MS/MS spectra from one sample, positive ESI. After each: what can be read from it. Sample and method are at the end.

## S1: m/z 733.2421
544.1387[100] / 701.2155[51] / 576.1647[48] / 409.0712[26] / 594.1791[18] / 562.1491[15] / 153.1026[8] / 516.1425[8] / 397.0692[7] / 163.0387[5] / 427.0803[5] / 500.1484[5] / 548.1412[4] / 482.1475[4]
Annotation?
Mass differences fit CH4O to 701.2155. By mass alone: 153.1026 C8H13N2O+. Formula candidates: C29H41N4O18+, score 0.12. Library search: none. Eluted at 2.8 min.

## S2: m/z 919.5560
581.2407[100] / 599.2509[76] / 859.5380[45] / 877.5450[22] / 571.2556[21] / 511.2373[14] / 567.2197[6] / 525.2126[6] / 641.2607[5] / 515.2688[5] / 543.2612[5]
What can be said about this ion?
Ion formula probably C55H75N4O8+. Eluted at 5.9 min.
Assigned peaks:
  511.2373 C35H31N2O2+
  515.2688 C35H35N2O2+
  525.2126 C30H29N4O5+
  543.2612 C31H35N4O5+
  571.2556 C32H35N4O6+
  581.2407 C33H33N4O6+
  599.2509 C33H35N4O7+
  641.2607 C35H37N4O8+
  859.5380 C53H71N4O6+ (C2H4O2 lost)

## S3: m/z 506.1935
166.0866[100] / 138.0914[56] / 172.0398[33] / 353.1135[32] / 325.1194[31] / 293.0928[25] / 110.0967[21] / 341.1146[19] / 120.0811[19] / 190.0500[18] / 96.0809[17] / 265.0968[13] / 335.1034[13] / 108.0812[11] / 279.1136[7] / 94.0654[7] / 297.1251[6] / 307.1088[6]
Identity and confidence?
Ion C27H28N3O7+, likely [M+H]+ of C27H27N3O7; structure open. Eluted at 2.8 min.
Assigned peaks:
  94.0654 C6H8N+
  96.0809 C6H10N+
  108.0812 C7H10N+
  110.0967 C7H12N+
  120.0811 C8H10N+
  138.0914 C8H12NO+
  166.0866 C9H12NO2+
  172.0398 C10H6NO2+
  190.0500 C10H8NO3+
  265.0968 C16H13N2O2+
  279.1136 C17H15N2O2+
  293.0928 C17H13N2O3+
  307.1088 C18H15N2O3+
  325.1194 C18H17N2O4+
  335.1034 C19H15N2O4+
  341.1146 C18H17N2O5+
  353.1135 C19H17N2O5+

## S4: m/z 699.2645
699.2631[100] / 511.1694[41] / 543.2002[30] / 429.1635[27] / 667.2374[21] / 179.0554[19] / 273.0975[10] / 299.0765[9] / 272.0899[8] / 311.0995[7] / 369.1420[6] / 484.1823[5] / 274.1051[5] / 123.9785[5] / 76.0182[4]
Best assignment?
Mass differences fit CH4O to 667.2374. Formula candidates: C35H40N4NaO10+, score 0.17. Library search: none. Eluted at 4.0 min.

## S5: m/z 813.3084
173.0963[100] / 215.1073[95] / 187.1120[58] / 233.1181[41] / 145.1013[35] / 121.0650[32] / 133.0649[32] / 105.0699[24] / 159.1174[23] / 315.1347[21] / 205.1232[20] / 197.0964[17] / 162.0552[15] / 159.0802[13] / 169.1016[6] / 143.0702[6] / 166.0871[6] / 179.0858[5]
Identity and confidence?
By mass alone: 169.1016 C13H13+, 159.1174 C12H15+, 159.0802 C11H11O+, 145.1013 C11H13+, 143.0702 C7H11O3+, 121.0650 C8H9O+, 105.0699 C8H9+. Formula: undetermined. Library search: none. Eluted at 3.5 min.

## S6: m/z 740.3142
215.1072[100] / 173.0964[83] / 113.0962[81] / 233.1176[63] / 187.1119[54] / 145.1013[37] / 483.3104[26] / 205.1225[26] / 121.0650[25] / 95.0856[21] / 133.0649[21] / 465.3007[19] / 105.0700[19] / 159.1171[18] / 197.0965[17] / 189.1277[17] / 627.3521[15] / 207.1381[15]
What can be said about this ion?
Formula candidates: C35H50NO16+, score 0.66. The first would be C35H46O16 as [M+NH4]+. Under C35H50NO16+: fragments: 483.3104 C30H43O5+, 465.3007 C30H41O4+, 233.1176 C14H17O3+, 215.1072 C14H15O2+, 207.1381 C13H19O2+, 205.1225 C13H17O2+, 197.0965 C14H13O+, 189.1277 C13H17O+, 187.1119 C13H15O+, 173.0964 C12H13O+, 159.1171 C12H15+, 145.1013 C11H13+, 133.0649 C9H9O+, 121.0650 C8H9O+, 113.0962 C7H13O+, 105.0700 C8H9+, 95.0856 C7H11+. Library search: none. Eluted at 3.5 min.

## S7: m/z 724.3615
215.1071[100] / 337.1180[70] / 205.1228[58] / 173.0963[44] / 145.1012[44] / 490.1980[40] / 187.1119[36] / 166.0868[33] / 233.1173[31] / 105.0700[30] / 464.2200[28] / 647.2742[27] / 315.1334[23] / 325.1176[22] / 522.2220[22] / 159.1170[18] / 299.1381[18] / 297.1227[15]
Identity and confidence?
By mass alone: 166.0868 C9H12NO2+, 159.1170 C12H15+, 145.1012 C11H13+, 105.0700 C8H9+. Formula: undetermined. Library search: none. Eluted at 3.0 min.

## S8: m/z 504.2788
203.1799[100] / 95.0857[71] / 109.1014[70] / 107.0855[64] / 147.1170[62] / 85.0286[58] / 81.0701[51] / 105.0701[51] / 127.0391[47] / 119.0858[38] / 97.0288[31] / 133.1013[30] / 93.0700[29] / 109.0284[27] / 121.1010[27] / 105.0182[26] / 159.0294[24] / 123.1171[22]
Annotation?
Ion C24H42NO10+, likely [M+NH4]+ of C24H38O10; structure open. This scan alone may not settle the call. Eluted at 3.7 min.
Assigned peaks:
  81.0701 C6H9+
  85.0286 C4H5O2+
  93.0700 C7H9+
  95.0857 C7H11+
  97.0288 C5H5O2+
  105.0182 C3H5O4+
  105.0701 C8H9+
  107.0855 C8H11+
  109.0284 C6H5O2+
  109.1014 C8H13+
  119.0858 C9H11+
  121.1010 C9H13+
  123.1171 C9H15+
  127.0391 C6H7O3+
  133.1013 C10H13+
  147.1170 C11H15+
  159.0294 C6H7O5+
  203.1799 C15H23+

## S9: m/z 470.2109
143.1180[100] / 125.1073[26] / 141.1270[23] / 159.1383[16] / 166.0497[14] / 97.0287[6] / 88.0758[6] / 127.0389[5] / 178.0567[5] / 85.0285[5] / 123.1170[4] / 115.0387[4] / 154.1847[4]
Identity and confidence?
By mass alone: 166.0497 C8H8NO3+, 159.1383 C9H19O2+, 143.1180 C7H15N2O+, 127.0389 C6H7O3+, 125.1073 C7H13N2+, 97.0287 C5H5O2+, 88.0758 C4H10NO+. Formula candidates: C25H32N3O4S+, score 0.19. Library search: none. Eluted at 2.3 min.

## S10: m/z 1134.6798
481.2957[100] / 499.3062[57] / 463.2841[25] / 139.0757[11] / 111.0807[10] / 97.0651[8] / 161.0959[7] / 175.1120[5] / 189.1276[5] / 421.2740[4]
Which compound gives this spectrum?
By mass alone: 139.0757 C8H11O2+, 111.0807 C7H11O+, 97.0651 C6H9O+. Formula: undetermined. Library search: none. Eluted at 4.4 min.

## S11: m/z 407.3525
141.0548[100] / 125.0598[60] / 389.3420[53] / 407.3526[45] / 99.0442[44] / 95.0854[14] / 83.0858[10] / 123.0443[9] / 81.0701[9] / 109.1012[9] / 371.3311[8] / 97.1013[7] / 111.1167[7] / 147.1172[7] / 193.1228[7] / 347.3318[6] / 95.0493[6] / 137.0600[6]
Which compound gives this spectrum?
Ion C26H47O3+, likely [M+H]+ of C26H46O3; structure open. Eluted at 6.2 min.
Assigned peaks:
  81.0701 C6H9+
  83.0858 C6H11+
  95.0493 C6H7O+
  95.0854 C7H11+
  97.1013 C7H13+
  99.0442 C5H7O2+
  109.1012 C8H13+
  111.1167 C8H15+
  123.0443 C7H7O2+
  125.0598 C7H9O2+
  137.0600 C8H9O2+
  141.0548 C7H9O3+
  147.1172 C11H15+
  193.1228 C12H17O2+
  347.3318 C24H43O+ (C2H4O2 lost)
  371.3311 C26H43O+ (2 H2O lost)
  389.3420 C26H45O2+ (H2O lost)
  407.3526 C26H47O3+ (precursor)
Structure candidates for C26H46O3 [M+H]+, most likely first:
  CC(C)CCCC(C)CCCC(C)CCCC1(C)CCC2=C(CCC(O)C2=O)O1 (in silico) 0.14
  2-heptadecyl-4-hydroxy-2,3,4,6,7,8-hexahydrochromen-5-one, CCCCCCCCCCCCCCCCCC1CC(O)C2=C(CCCC2=O)O1 0.09
  CC(=CCC1(O)C(O)=CC=CC1O)CCCC(C)CCCC(C)CCCC(C)C 0.04
  3-[(E)-docos-1-enyl]oxolane-2,5-dione, CCCCCCCCCCCCCCCCCCCCC=CC1CC(=O)OC1=O 0.03
  not listed 0.70

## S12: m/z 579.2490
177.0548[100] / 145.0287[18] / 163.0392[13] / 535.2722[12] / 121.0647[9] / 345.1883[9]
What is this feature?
By mass alone: 121.0647 C8H9O+. Formula candidates: C21H40N4NaO13+, score 0.15. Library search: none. Eluted at 2.8 min.

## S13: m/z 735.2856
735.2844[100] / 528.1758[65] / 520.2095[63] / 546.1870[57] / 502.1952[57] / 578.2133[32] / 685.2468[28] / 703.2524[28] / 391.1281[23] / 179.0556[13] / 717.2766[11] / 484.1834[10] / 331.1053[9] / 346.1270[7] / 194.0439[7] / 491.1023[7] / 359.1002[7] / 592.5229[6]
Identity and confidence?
Ion formula probably C35H44N4NaO12+. This ion alone may not settle the call. Eluted at 2.7 min.
Assigned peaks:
  194.0439 C7H6N4O3+•
  331.1053 C18H16N2NaO3+
  346.1270 C16H21NNaO6+
  491.1023 C18H20N4NaO11+
  502.1952 C26H29N3NaO6+
  528.1758 C27H27N3NaO7+
  717.2766 C35H42N4NaO11+ (H2O lost)
  735.2844 C35H44N4NaO12+ (precursor)

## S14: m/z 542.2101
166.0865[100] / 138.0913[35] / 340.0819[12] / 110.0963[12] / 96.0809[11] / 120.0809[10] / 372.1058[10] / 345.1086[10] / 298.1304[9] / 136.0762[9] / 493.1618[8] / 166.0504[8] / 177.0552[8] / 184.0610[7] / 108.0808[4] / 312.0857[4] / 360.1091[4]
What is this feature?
By mass alone: 166.0865 C9H12NO2+, 138.0913 C8H12NO+, 136.0762 C8H10NO+, 120.0809 C8H10N+, 110.0963 C7H12N+, 96.0809 C6H10N+. Formula: undetermined. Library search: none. Eluted at 3.0 min.

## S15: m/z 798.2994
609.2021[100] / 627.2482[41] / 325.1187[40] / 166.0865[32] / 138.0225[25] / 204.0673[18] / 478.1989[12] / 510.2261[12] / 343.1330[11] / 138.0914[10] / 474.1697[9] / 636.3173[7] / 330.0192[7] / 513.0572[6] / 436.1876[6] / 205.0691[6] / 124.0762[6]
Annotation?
By mass alone: 166.0865 C9H12NO2+, 138.0914 C8H12NO+, 124.0762 C7H10NO+. Formula: undetermined. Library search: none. Eluted at 2.6 min.

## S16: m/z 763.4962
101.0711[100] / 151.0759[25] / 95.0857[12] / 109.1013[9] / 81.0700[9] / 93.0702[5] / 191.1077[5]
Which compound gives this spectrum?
By mass alone: 151.0759 C9H11O2+, 109.1013 C8H13+, 101.0711 C4H9N2O+, 95.0857 C7H11+, 81.0700 C6H9+. Formula: undetermined. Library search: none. Eluted at 7.7 min.

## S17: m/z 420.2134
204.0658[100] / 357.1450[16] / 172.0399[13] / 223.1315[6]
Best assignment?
Ion formula probably C21H30N3O6+. Eluted at 2.5 min.
Assigned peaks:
  172.0399 C10H6NO2+
  204.0658 C11H10NO3+
  357.1450 C19H21N2O5+ (C2H9NO lost)
Structure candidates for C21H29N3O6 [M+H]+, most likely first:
  CC(C)(C)N(C(=O)OCC(CN1C(=O)c2ccccc2C1=O)OC(N)=O)C(C)(C)C 0.10
  not listed 0.90

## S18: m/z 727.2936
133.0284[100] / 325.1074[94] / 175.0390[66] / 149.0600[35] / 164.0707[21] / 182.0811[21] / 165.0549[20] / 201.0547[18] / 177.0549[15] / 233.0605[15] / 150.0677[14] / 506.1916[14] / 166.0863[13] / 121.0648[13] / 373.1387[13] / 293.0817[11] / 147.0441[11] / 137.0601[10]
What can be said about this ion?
By mass alone: 137.0601 C8H9O2+, 121.0648 C8H9O+. Formula candidates: C33H47N2O16+, score 0.12. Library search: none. Eluted at 2.8 min.

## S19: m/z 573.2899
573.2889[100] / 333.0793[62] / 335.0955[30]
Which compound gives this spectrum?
Ion formula probably C26H46NaO12+. Eluted at 2.7 min.
Assigned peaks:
  333.0793 C11H18NaO10+
  335.0955 C11H20NaO10+
  573.2889 C26H46NaO12+ (precursor)

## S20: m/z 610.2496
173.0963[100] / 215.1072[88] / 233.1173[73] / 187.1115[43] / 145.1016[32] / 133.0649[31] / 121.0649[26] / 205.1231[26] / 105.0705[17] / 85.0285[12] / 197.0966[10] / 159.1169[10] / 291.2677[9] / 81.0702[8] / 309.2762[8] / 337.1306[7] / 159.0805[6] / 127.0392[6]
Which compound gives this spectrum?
Ion C29H40NO13+, likely [M+NH4]+ of C29H36O13; structure open. Eluted at 3.8 min.
Assigned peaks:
  81.0702 C6H9+
  85.0285 C4H5O2+
  105.0705 C8H9+
  121.0649 C8H9O+
  127.0392 C6H7O3+
  133.0649 C9H9O+
  145.1016 C11H13+
  159.0805 C11H11O+
  159.1169 C12H15+
  173.0963 C12H13O+
  187.1115 C13H15O+
  197.0966 C14H13O+
  205.1231 C13H17O2+
  215.1072 C14H15O2+
  233.1173 C14H17O3+
  291.2677 C20H35O+

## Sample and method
Source: Cucumis melo
MS platform: Q Exactive
Sample metadata: material: leaf 6; treatment: Pseudomonas 1606 and 3610 together
Data set: bacterized plants
Accession: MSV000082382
